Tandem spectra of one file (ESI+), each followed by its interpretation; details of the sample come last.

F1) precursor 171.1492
171.1491 1000 [C9H19N2O+ precursor], 89.0710 899 [C3H9N2O+ (loss of C6H10)], 72.0446 561 [C3H6NO+ (loss of C6H13N)], 148.9772 445, 130.9662 164, 83.0857 161 [C6H11+ (loss of C3H8N2O)], 111.0442 127, 154.0866 75, 126.0912 72 [C7H12NO+ (loss of C2H7N)], 56.9652 51, 89.9402 47, 107.9506 45, 148.0180 42, 153.0545 40
Tentatively 3-Cyclohexyl-1,1-dimethylurea, CN(C)C(=O)NC1CCCCC1 (C9H18N2O, [M+H]+). Confidence 0.57. RT 34 s.
Structure candidates for C9H18N2O [M+H]+, most likely first: 3-Cyclohexyl-1,1-dimethylurea, CN(C)C(=O)NC1CCCCC1, p=0.57; none of these, p=0.43

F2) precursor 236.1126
70.0654 1000 [C4H8N+], 114.0775 135, 172.9524 125, 174.0904 100, 120.0808 94 [C8H10N+], 218.0809 85, 136.0760 79 [C8H10NO+], 135.1186 75, 137.0602 73 [C8H9O2+ (loss of CH9NO4)], 164.0710 67 [C9H10NO2+ (loss of H8O4)], 203.0647 66, 110.1425 65, 168.2083 59
Best ion formula, uncertain: C9H18NO6+. Confidence 0.60. RT 35 s.
Structure candidates, most likely first: O=C(O)CCC1NC(CO)C(O)C(O)C1O as [M+H]+, p=0.13; 2-amino-6,7,8,9-tetrahydroxynonane-3,5-dione, CC(N)C(=O)CC(=O)C(O)C(O)C(O)CO as [M+H]+, p=0.05; Altenin, CCOC(=O)C1CC(=O)C(O)(C(C)O)O1 as [M+NH4]+, p=0.03; none of these, p=0.79

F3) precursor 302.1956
102.0913 1000 [C5H12NO+], 302.1969 499 [C15H28NO5+ precursor], 123.1168 288 [C9H15+], 81.0700 60 [C6H9+], 62.0603 58 [C2H8NO+], 84.0808 52 [C5H10N+], 202.1077 45 [C9H16NO4+], 261.2265 43, 128.1071 39, 227.2298 34, 231.2901 32
Tentatively CC1(C)CC(OC(=O)CCC(=O)O)CC(C)(C)N1CCO (C15H27NO5, [M+H]+). Confidence 0.64. RT 37 s.
Structure candidates for C15H27NO5 [M+H]+, most likely first: CC1(C)CC(OC(=O)CCC(=O)O)CC(C)(C)N1CCO, p=0.64; CC1(C)CC(O)CC(C)(C)N1CCOC(=O)CCC(=O)O, p=0.05; CCON1C(C)(C)CC(OC(=O)CCC(=O)O)CC1(C)C, p=0.04; CC(O)N1C(C)(C)CC(OC(=O)CCC(=O)O)CC1(C)C, p=0.03; none of these, p=0.24

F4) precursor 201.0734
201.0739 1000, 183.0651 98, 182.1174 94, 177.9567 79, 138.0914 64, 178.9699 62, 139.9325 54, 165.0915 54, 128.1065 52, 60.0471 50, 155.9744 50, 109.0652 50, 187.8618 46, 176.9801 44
Likely inorganic or metal-containing ion. This scan alone may not settle the call. Confidence 0.78. RT 37 s.

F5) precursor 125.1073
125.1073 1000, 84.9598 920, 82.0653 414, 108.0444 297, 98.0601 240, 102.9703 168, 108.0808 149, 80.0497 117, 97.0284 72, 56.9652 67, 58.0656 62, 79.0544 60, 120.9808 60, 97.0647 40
Composition C7H13N2+; not identified further. RT 37 s.

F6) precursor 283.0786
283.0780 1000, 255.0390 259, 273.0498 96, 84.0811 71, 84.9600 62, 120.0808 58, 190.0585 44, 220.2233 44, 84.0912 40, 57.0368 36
Low-mass fragments fit 120.0808 C8H10N+. RT 38 s.

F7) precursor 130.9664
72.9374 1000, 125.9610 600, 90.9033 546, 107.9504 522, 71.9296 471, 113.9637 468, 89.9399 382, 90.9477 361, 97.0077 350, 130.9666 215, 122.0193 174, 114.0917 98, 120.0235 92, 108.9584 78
Reads as iron adduct ion (FeC2H5NO2+). Confidence 0.97. RT 38 s.

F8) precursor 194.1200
194.1174 1000 [C11H16NO2+ precursor], 135.0440 557 [C8H7O2+ (loss of C3H9N)], 188.9245 194, 58.0656 172 [C3H8N+], 170.9140 65, 89.0596 46, 176.1070 36 [C11H14NO+ (loss of H2O)], 138.0659 33, 176.0706 32, 107.0489 29 [C7H7O+ (loss of C4H9NO)], 133.0760 27, 84.9599 26, 149.0594 17, 136.0475 14
Ion C11H16NO2+, likely [M+H]+ of C11H15NO2; structure open. Confidence 0.87. RT 38 s.
Structure candidates for C11H15NO2 [M+H]+, most likely first: Butyl 4-aminobenzoate, CCCCOC(=O)c1ccc(N)cc1, p=0.29; pentyl pyridine-4-carboxylate, CCCCCOC(=O)c1ccncc1, p=0.07; none of these, p=0.64

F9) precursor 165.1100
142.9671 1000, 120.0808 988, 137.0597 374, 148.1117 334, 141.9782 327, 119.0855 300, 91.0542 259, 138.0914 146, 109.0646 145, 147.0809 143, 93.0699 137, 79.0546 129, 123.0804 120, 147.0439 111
No annotation. RT 39 s.

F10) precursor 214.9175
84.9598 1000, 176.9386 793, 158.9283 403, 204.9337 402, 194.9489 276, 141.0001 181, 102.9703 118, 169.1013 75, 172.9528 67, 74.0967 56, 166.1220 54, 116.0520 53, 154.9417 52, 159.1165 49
Likely inorganic or metal-containing ion. Confidence 0.80. RT 41 s.

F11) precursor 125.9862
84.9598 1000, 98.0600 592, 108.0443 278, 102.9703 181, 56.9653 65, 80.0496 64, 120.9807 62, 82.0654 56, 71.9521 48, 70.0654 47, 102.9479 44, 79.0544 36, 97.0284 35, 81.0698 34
Reads as calcium adduct ion (CaC3H4NO2+). Confidence 0.65. RT 41 s.

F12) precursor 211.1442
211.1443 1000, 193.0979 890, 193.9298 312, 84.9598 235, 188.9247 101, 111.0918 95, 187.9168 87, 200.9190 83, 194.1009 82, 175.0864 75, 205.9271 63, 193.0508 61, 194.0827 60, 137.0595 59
Composition C11H19N2O2+; not identified further. This scan alone may not settle the call. Some main peaks are unassigned, so the spectrum may be mixed. RT 43 s.

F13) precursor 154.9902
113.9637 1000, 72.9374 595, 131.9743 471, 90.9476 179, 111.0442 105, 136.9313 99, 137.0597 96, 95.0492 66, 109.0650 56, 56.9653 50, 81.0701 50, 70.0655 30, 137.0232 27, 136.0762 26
Likely inorganic or metal-containing ion. Confidence 0.80. RT 43 s.

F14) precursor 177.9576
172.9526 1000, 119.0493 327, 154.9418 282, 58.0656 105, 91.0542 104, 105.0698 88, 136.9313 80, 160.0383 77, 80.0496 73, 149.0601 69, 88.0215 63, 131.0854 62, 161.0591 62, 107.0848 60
Likely inorganic or metal-containing ion. Confidence 0.80. RT 43 s.

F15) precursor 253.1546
253.1546 1000 [C13H21N2O3+ precursor], 86.0965 279 [C5H12N+], 128.1068 105 [C7H14NO+], 172.9528 95, 65.9479 69, 193.1002 64, 103.0385 63 [C4H7O3+], 84.0805 63 [C5H10N+], 229.9288 57, 247.8950 52, 91.0303 47
Best ion formula, uncertain: C13H21N2O3+. Confidence 0.68. RT 44 s.

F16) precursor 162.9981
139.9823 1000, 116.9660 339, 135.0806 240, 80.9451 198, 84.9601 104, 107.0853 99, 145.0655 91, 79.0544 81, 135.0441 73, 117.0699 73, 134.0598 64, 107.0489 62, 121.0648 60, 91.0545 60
Likely inorganic or metal-containing ion. This scan alone may not settle the call. Confidence 0.78. RT 45 s.

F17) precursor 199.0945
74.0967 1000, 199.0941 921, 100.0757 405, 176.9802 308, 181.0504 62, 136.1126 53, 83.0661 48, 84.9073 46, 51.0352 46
Best ion formula, uncertain: C8H16NaO4+. This ion alone may not settle the call. Some main peaks are unassigned, so the spectrum may be mixed. RT 46 s.

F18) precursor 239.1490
89.0598 1000 [C4H9O2+], 133.0860 291 [C6H13O3+], 84.9599 124, 90.0634 24, 151.0397 22, 133.1569 21
Tentatively pentaethylene glycol, OCCOCCOCCOCCOCCO (C10H22O6, [M+H]+). Confidence 0.59. RT 47 s.
Structure candidates for C10H22O6 [M+H]+, most likely first: pentaethylene glycol, OCCOCCOCCOCCOCCO, p=0.59; none of these, p=0.41

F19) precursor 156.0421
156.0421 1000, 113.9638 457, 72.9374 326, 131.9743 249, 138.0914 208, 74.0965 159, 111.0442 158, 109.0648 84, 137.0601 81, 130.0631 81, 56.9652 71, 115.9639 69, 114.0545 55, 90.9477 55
Best ion formula, uncertain: C5H11KNO2+. This ion alone may not settle the call. RT 48 s.

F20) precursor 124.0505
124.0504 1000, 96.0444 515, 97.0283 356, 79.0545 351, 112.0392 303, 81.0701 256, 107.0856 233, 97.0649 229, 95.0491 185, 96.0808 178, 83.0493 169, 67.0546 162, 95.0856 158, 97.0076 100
Best ion formula, uncertain: C5H6N3O+. RT 52 s.

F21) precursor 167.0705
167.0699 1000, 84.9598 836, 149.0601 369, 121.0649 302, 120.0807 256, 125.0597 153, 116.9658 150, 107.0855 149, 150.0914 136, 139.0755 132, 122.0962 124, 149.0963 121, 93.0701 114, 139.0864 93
Losses from the precursor: H2O to 149.0601, CO to 139.0755, C2H2O to 125.0597, CH2O2 to 121.0649. Low-mass fragments fit 125.0597 C7H9O2+, 121.0649 C8H9O+, 107.0855 C8H11+, 93.0701 C7H9+. RT 54 s.

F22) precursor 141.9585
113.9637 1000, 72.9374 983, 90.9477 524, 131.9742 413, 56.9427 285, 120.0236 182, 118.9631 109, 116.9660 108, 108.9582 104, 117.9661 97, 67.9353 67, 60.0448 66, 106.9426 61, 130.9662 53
Likely inorganic or metal-containing ion. Confidence 0.80. RT 56 s.

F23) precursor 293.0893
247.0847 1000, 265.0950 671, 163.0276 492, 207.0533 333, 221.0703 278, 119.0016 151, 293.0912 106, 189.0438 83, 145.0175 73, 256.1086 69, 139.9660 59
Losses from the precursor: CO to 265.0950, CH2O2 to 247.0847. RT 57 s.

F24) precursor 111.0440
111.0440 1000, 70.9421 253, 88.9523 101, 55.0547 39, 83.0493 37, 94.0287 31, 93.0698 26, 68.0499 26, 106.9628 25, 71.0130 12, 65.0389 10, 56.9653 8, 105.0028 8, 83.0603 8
Ion C6H7O2+, likely [M+H]+ of C6H6O2; structure open. RT 58 s.

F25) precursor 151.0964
89.0598 1000 [C4H9O2+ (loss of C2H6O2)], 123.0806 93, 95.0856 77, 109.0649 76, 92.9005 68, 105.0699 38, 128.0191 35, 107.0856 33, 133.9266 31, 81.0703 29, 151.0970 29 [C6H15O4+ precursor], 90.0632 28, 123.0438 26, 79.0546 24
Tentatively Triethylene glycol, OCCOCCOCCO or a related isomer (C6H14O4, [M+H]+). Likely class: Organooxygen compounds. Confidence 0.52. RT 59 s.
Structure candidates for C6H14O4 [M+H]+, most likely first: Triethylene glycol, OCCOCCOCCO, p=0.45; none of these, p=0.55

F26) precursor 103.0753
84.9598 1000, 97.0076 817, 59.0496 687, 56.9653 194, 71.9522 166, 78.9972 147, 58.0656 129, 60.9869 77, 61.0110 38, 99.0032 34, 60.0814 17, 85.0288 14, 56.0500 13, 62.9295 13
Composition C5H11O2+; not identified further. Some main peaks are unassigned, so the spectrum may be mixed. RT 59 s.

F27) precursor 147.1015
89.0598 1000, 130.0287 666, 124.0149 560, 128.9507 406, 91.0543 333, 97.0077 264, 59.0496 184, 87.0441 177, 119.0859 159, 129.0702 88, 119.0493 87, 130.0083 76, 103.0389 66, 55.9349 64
Ion C7H15O3+, likely [M+H]+ of C7H14O3; structure open. RT 61 s.

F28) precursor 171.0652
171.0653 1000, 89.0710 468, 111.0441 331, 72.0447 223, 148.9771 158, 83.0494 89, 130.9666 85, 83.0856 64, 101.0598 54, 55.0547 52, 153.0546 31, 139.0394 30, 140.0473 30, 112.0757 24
Ion C8H11O4+, likely [M+H]+ of C8H10O4; structure open. RT 61 s.

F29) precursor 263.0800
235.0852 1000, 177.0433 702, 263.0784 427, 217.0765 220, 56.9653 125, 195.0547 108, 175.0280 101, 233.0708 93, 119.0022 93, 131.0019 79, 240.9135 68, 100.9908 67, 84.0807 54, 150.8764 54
Likely metal adduct ion. Confidence 0.70. RT 63 s.

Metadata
Organism: Homo sapiens
Instrument: Q Exactive
Run details: material: saliva; time: waking; extract: 80% methanol
Study: SEED - Saliva Dataset
